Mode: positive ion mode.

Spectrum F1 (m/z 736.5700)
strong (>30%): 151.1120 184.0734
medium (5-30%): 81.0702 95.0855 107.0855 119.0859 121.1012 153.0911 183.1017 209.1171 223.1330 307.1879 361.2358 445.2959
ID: By mass alone: 151.1120 C10H15O+, 119.0859 C9H11+, 107.0855 C8H11+, 95.0855 C7H11+, 81.0702 C6H9+. Retention time: 6.8 min.

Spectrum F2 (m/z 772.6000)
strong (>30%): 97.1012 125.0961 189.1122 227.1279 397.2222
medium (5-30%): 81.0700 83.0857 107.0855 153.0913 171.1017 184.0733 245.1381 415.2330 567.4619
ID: By mass alone: 171.1017 C9H15O3+, 107.0855 C8H11+, 97.1012 C7H13+, 83.0857 C6H11+, 81.0700 C6H9+. Retention time: 6.9 min.

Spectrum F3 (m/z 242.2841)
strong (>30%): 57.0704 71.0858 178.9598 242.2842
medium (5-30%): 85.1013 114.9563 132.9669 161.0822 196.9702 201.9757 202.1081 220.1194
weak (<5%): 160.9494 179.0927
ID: Ion formula C16H36N+; adduct and structure open. Retention time: 6.8 min.

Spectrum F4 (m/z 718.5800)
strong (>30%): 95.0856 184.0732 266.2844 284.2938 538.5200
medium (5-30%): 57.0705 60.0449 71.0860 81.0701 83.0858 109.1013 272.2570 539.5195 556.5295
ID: Precursor loses C6H10O5 to 556.5295. By mass alone: 109.1013 C8H13+, 95.0856 C7H11+, 83.0858 C6H11+, 81.0701 C6H9+, 71.0860 C5H11+, 60.0449 C2H6NO+, 57.0705 C4H9+. Retention time: 6.9 min.

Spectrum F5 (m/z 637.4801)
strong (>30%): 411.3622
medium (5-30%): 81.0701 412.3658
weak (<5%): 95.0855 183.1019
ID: By mass alone: 81.0701 C6H9+. Candidate ion formulas, none certain: C36H65N2O7+, score 0.17; C39H66NaO5+, score 0.10. Retention time: 6.8 min.

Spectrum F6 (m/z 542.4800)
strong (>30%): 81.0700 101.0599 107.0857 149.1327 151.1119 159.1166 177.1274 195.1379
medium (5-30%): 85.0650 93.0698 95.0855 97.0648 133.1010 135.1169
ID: By mass alone: 159.1166 C12H15+, 151.1119 C10H15O+, 149.1327 C11H17+, 135.1169 C10H15+, 107.0857 C8H11+, 101.0599 C5H9O2+, 97.0648 C6H9O+, 95.0855 C7H11+, 93.0698 C7H9+, 85.0650 C5H9O+, 81.0700 C6H9+. Candidate ion formulas, none certain: C32H64NO5+, score 0.48. Retention time: 6.8 min.

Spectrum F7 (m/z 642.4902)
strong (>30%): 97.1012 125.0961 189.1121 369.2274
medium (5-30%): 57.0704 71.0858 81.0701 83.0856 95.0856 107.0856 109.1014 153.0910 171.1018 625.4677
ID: Best ion formula, uncertain: C36H68NO8+. This ion alone may not settle the call. Estimated probability 0.58. Retention time: 6.8 min.
Annotated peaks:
- 625.4677 C36H65O8+
- 369.2274 C20H33O6+
- 189.1121 C9H17O4+
- 171.1018 C9H15O3+
- 153.0910 C9H13O2+
- 109.1014 C8H13+
- 107.0856 C8H11+
- 97.1012 C7H13+
- 95.0856 C7H11+
- 83.0856 C6H11+
- 81.0701 C6H9+
- 71.0858 C5H11+
- 57.0704 C4H9+

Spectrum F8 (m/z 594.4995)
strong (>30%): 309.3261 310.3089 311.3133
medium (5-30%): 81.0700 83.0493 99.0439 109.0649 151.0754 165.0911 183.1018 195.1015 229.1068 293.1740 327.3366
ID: By mass alone: 109.0649 C7H9O+, 83.0493 C5H7O+, 81.0700 C6H9+. Retention time: 6.8 min.

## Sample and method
Species: Homo sapiens
Instrument: Q Exactive
Preparation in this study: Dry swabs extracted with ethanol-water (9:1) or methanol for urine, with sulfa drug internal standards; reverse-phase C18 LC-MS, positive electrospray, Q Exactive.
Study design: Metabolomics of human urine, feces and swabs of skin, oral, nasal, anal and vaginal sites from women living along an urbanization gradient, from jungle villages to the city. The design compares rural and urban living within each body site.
Method: C18 positive ESI, Q Exactive
Clinical group: healthy
Extract: ethanol-water (9:1)
Material: vagina
Title: Amerindians UrbanizationGradient
Keywords: feces, urine, skin, urban
